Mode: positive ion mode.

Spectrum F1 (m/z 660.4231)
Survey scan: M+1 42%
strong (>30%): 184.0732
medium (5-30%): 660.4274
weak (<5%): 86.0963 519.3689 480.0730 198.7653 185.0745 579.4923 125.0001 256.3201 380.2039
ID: A weak lead: PS 28:1, C34H64NO10P, [M+H-H2O]+. A better scan would help confirm this. Estimated probability 0.65. Elutes at 219 s. Energy setting: 30.
Annotated peaks: 86.0963 C5H12N+; 184.0732 C5H15NO4P+; 660.4274 C34H63NO9P+ precursor

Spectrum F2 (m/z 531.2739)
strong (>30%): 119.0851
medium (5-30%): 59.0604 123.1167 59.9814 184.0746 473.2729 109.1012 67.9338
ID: Low-mass fragments fit 123.1167 C9H15+, 119.0851 C9H11+, 109.1012 C8H13+, 59.0604 C2H7N2+. The spectrum may be mixed. Elutes at 219 s. Energy setting: 30.

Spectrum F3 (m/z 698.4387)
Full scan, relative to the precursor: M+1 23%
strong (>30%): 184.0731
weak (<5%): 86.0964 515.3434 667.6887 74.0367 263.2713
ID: Ion formula probably C35H66NNaO9P+. This ion alone may not settle the call. Estimated probability 0.65. Elutes at 219 s. Energy setting: 30.

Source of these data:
Species: Caenorhabditis elegans
MS platform: Thermo Orbitrap ID-X Tribrid
Material: whole worms (day 1 adults)
Medium: NGM plates with OP50, 51 mM NaCl
Method: positive mode lipidomics, C18
Genotype: wild type
Time: day 1 adult
Run details: sample source: C.Elegans tissue
Dataset: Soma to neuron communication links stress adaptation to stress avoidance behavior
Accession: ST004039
